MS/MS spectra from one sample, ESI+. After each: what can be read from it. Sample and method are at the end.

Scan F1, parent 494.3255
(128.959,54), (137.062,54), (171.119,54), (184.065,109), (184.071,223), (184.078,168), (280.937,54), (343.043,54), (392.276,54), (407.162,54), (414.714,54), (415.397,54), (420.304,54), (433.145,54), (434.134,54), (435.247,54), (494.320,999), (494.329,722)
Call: Best ion formula, uncertain: C24H49NO7P+. RT 1.9 min.

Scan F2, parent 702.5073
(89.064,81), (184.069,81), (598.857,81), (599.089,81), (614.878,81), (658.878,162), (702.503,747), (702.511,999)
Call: Best ion formula, uncertain: C38H73NO8P+. RT 6.6 min.

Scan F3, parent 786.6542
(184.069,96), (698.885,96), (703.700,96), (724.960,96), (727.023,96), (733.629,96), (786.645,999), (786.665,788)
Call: Best ion formula, uncertain: C45H90N2O6P+. What was isolated is the M+1 isotope of that ion. RT 12.5 min.

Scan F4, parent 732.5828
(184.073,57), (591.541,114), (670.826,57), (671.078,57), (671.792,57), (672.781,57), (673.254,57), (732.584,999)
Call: Best ion formula, uncertain: C41H83NO7P+. This scan alone may not settle the call. RT 12.4 min.

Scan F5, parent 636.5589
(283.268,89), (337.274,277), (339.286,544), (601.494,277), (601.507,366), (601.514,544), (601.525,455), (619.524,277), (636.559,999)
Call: Best ion formula, uncertain: C39H74NO5+. This scan alone may not settle the call. RT 12.5 min.

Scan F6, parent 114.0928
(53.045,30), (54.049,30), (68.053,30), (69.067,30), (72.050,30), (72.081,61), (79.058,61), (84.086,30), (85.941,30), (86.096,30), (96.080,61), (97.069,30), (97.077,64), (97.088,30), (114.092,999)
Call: Best ion formula, uncertain: C6H12NO+. RT 15.8 min.

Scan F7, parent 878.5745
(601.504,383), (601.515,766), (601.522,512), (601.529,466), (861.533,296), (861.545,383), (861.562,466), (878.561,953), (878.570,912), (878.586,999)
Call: Best ion formula, uncertain: C50H82NNaO8P+. Another ion of the same compound would help confirm this. Confidence 0.59. RT 7.8 min.
Peak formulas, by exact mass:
  861.533 = C50H79NaO8P+ (NH3 lost)
  861.545 = C50H79NaO8P+ (NH3 lost)
  878.561 = C50H82NNaO8P+ precursor
  878.570 = C50H82NNaO8P+ precursor

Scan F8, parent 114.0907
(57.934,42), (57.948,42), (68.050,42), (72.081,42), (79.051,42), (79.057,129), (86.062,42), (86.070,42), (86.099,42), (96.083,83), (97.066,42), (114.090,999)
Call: Likely formula C6H11NO ([M+H]+, ion C6H12NO+). RT 16.8 min.

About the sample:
Organism: Homo sapiens
Preparation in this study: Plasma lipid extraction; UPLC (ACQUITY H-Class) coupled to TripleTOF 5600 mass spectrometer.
Run details: material: plasma
Project: Comparable plasma lipid changes in patients with high-grade cervical intraepithelial neoplasia and patients with cervical cancer
Keywords: Cervical cancer, Lipid metabolism
